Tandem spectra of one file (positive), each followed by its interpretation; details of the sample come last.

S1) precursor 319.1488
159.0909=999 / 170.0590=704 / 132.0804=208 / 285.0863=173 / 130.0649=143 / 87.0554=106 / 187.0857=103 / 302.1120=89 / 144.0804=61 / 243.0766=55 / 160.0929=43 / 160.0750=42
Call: Fragments with one fitting formula: 144.0804 C10H10N+, 132.0804 C9H10N+, 130.0649 C9H8N+, 87.0554 C3H7N2O+. No confident formula. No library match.

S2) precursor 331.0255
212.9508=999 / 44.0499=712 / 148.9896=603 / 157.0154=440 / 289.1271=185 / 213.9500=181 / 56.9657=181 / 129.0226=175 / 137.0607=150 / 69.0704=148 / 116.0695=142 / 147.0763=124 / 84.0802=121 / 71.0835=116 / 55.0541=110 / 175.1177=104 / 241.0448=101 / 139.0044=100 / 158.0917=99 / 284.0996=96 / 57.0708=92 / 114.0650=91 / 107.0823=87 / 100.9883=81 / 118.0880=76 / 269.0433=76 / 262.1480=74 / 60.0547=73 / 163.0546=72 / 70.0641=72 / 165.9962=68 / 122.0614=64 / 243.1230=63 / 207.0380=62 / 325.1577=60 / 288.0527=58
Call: Fragments with one fitting formula: 84.0802 C5H10N+, 69.0704 C5H9+, 55.0541 C4H7+, 44.0499 C2H6N+. Ranked ion formulas (unconfirmed): C11H12ClN4O4S+ 0.15. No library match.

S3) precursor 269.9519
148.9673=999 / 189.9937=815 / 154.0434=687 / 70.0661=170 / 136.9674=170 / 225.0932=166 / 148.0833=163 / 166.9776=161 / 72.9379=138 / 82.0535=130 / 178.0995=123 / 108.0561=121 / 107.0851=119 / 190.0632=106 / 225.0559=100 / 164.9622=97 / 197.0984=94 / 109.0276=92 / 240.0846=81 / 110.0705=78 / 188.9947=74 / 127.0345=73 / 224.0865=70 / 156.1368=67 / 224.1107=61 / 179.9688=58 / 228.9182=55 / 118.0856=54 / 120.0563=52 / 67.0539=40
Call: No confident formula. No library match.

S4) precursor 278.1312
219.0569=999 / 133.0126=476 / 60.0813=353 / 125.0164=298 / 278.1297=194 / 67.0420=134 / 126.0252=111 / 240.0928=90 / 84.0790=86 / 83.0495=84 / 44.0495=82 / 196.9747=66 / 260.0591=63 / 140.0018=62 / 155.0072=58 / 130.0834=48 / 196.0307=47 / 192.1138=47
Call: Fragments with one fitting formula: 83.0495 C5H7O+, 60.0813 C3H10N+, 44.0495 C2H6N+. No confident formula. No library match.

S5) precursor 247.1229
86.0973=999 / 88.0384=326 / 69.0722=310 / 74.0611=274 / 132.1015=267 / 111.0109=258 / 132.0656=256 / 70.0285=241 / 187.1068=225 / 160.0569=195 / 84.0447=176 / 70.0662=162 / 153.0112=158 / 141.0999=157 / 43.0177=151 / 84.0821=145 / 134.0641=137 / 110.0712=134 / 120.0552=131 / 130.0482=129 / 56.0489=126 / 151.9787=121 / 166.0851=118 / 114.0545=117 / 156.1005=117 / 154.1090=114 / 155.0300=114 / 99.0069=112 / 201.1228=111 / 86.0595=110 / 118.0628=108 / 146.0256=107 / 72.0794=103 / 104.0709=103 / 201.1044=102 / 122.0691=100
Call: Fragments with one fitting formula: 114.0545 C5H8NO2+, 104.0709 C4H10NO2+, 88.0384 C3H6NO2+, 86.0595 C4H8NO+, 84.0447 C4H6NO+, 70.0285 C3H4NO+, 56.0489 C3H6N+, 43.0177 C2H3O+. No confident formula. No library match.

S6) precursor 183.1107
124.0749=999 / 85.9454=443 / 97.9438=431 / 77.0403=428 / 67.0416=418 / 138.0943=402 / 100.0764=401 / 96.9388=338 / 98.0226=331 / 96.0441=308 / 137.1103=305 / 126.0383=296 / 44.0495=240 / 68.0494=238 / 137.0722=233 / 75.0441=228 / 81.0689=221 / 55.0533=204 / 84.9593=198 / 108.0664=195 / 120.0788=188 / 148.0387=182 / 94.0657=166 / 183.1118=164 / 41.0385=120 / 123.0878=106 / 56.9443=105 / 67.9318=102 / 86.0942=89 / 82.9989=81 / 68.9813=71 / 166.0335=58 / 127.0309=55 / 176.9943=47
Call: Fragments with one fitting formula: 75.0441 C3H7O2+, 44.0495 C2H6N+, 41.0385 C3H5+. No confident formula. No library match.

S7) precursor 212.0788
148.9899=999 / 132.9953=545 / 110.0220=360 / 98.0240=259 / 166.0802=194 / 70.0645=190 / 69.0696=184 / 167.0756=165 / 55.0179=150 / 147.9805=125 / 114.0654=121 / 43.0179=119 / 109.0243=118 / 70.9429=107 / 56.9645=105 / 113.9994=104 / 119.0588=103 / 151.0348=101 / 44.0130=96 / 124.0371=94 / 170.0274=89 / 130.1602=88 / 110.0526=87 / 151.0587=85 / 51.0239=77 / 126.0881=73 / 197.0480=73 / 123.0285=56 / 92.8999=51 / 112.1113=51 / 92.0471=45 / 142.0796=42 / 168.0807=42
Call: Fragments with one fitting formula: 114.0654 C4H8N3O+, 70.0645 C4H8N+, 69.0696 C5H9+, 55.0179 C3H3O+, 43.0179 C2H3O+. No confident formula. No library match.

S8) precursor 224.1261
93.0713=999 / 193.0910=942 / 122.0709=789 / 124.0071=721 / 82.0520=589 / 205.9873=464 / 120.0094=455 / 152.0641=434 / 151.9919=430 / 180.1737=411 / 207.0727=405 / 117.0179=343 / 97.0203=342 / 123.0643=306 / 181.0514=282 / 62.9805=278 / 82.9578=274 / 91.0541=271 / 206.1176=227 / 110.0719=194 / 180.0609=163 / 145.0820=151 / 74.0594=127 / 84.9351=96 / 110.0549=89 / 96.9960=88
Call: Fragments with one fitting formula: 91.0541 C7H7+, 74.0594 C3H8NO+. No confident formula. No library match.

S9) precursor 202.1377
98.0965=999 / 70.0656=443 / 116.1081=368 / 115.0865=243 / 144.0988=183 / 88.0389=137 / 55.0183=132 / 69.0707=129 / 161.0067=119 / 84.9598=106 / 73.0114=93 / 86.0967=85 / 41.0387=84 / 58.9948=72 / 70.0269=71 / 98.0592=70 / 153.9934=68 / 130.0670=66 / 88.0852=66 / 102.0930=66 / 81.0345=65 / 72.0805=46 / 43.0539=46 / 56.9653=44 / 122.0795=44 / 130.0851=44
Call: Fragments with one fitting formula: 98.0965 C6H12N+, 86.0967 C5H12N+, 70.0656 C4H8N+, 41.0387 C3H5+. No confident formula. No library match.

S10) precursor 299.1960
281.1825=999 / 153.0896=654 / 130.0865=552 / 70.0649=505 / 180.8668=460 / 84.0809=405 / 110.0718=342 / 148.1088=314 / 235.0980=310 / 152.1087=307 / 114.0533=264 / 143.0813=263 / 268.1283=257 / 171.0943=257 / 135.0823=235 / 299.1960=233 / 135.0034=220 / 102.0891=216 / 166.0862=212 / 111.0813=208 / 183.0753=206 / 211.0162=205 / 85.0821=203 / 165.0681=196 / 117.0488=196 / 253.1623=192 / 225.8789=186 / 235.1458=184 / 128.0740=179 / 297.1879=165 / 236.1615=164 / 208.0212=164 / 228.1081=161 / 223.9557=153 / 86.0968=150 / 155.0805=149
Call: Fragments with one fitting formula: 143.0813 C6H11N2O2+, 130.0865 C6H12NO2+, 86.0968 C5H12N+, 84.0809 C5H10N+, 70.0649 C4H8N+. No confident formula. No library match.

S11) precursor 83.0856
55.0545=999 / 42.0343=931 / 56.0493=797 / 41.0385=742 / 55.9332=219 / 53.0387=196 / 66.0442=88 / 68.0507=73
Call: Best ion formula, uncertain: C6H11+. The call may need more than this one scan.

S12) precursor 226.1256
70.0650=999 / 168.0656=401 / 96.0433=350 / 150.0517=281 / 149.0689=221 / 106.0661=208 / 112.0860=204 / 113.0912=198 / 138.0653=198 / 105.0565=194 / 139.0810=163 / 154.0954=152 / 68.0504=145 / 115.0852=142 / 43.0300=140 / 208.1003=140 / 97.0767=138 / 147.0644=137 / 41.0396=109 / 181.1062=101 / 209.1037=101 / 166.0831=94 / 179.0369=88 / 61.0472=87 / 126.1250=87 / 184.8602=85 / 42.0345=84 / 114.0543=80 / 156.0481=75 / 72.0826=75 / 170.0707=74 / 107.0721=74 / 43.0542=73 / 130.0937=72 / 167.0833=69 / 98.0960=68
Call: Fragments with one fitting formula: 112.0860 C5H10N3+, 98.0960 C6H12N+, 70.0650 C4H8N+, 43.0542 C3H7+, 42.0345 C2H4N+. No confident formula. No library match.

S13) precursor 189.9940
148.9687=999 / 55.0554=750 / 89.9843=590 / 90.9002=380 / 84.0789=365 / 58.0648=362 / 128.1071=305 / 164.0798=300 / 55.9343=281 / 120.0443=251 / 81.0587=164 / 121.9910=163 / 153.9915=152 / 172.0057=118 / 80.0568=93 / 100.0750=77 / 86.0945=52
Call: No confident formula. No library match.

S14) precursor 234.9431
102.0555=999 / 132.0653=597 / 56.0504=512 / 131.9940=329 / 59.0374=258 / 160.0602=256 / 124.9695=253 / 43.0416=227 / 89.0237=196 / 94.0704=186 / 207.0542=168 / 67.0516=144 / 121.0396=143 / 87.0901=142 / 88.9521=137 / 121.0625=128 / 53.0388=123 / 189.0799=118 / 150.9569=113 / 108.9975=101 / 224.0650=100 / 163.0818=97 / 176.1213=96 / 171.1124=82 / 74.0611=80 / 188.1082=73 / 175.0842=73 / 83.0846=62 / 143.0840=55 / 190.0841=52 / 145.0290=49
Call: No confident formula. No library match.

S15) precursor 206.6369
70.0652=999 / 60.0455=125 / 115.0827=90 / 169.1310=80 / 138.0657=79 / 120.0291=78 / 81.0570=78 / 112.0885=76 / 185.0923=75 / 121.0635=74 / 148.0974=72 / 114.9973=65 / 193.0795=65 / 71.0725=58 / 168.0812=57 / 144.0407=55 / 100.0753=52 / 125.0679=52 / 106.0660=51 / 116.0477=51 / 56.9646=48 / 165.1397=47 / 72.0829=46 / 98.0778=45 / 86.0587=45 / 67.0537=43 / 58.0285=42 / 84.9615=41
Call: No confident formula. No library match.

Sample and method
Source: Homo sapiens
Instrument: 6545 Q-TOF LC/MS
Study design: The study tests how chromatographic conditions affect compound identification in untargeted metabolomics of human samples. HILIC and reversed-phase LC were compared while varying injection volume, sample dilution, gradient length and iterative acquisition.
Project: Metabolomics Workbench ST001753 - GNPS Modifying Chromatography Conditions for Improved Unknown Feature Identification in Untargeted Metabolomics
